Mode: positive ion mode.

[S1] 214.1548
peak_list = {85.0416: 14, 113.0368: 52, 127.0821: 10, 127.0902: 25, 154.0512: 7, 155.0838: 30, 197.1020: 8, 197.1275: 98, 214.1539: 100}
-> Ion formula probably C10H20N3O2+. A better scan would help confirm this. RT = 18.3 min

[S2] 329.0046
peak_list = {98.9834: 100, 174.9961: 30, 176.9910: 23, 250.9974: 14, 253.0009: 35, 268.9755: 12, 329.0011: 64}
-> Ion C10H14KN2O4S2+, likely [M+K]+ of C10H14N2O4S2; structure open. Likely class: Benzene and substituted derivatives. A better scan would help confirm this. RT = 18.0 min.
Assigned peaks: 98.9834: C2H4KO2+ | 176.9910: C3H10KN2S2+ | 329.0011: C10H14KN2O4S2+ precursor

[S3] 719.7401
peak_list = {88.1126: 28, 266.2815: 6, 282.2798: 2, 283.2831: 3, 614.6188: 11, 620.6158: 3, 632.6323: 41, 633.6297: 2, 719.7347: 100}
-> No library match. Formula candidates: C47H95N2O2+ (score 0.26, explains 56%). Low-mass fragments fit 88.1126 C5H14N+. RT = 8.6 min

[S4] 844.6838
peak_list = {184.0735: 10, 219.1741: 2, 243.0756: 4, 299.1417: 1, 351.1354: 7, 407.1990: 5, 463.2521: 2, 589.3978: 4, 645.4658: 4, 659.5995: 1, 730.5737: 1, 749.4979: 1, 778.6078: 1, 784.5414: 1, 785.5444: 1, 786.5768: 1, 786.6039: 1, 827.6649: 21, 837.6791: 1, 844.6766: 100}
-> Ion formula probably C48H95NO8P+. A better scan would help confirm this. RT = 8.5 min

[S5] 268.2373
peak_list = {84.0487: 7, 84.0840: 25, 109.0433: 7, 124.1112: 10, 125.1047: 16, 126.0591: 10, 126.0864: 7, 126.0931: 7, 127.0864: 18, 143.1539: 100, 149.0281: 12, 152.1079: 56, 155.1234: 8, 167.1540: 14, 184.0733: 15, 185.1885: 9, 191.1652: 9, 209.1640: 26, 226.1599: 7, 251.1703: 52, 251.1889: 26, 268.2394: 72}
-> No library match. No formula scored well. Precursor loses C3H9N to 209.1640. Low-mass fragments fit 152.1079 C9H14NO+, 143.1539 C8H19N2+. RT = 17.9 min

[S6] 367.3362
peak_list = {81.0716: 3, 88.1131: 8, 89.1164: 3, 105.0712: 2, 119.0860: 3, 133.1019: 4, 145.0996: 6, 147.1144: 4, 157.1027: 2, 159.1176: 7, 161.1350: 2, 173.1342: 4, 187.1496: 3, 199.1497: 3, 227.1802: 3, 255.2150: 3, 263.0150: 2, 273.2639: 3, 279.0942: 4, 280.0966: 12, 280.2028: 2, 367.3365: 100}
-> Ion formula probably C27H43+. A better scan would help confirm this. RT = 9.4 min

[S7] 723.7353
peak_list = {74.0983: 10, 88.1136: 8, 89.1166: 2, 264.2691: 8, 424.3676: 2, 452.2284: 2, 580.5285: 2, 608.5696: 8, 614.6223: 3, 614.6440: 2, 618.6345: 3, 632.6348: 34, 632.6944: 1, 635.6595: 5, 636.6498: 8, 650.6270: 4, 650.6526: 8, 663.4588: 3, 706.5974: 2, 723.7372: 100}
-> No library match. Formula candidates: C46H95N2O3+ (score 0.09, explains 34%). RT = 8.9 min

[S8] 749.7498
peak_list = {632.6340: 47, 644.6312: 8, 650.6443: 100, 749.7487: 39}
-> Likely the lipid Cer 48:2;O2 (C48H93NO3, [M+NH4]+). A better scan would help confirm this. RT = 8.6 min.
Assigned peaks: 632.6340: C42H82NO2+ | 650.6443: C42H84NO3+ | 749.7487: C48H97N2O3+ precursor

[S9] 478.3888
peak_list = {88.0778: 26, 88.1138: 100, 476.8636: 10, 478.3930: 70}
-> Ion formula probably C29H52NO4+. A better scan would help confirm this. Much of the strong signal is not assigned to this ion. RT = 8.4 min

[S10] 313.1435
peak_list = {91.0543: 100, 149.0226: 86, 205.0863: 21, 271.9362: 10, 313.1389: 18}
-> [M+H]+ of C19H20O4; probably Benzyl butyl phthalate, CCCCOC(=O)c1ccccc1C(=O)OCc1ccccc1 or a near isomer. Likely class: Benzene and substituted derivatives. RT = 8.2 min.
Assigned peaks: 91.0543: C7H7+ | 149.0226: C8H5O3+ | 205.0863: C12H13O3+
Ranked candidates for C19H20O4 [M+H]+: Benzyl butyl phthalate, CCCCOC(=O)c1ccccc1C(=O)OCc1ccccc1, p=0.45 | something else, p=0.55

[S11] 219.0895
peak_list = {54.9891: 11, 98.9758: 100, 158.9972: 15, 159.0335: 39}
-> Likely metal adduct ion. RT = 8.5 min

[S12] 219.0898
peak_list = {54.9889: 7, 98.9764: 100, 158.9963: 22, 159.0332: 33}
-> Likely metal adduct ion. RT = 17.8 min

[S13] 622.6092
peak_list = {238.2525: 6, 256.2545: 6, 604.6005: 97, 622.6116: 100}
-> Ion formula probably C40H80NO3+. RT = 8.2 min.
Assigned peaks: 238.2525: C16H32N+ | 604.6005: C40H78NO2+ | 622.6116: C40H80NO3+ precursor

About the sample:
Sample origin: Homo sapiens
Method: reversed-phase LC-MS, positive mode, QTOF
Clinical group: scleroderma with PAH
Material: plasma
Treatment: peak exercise
Project: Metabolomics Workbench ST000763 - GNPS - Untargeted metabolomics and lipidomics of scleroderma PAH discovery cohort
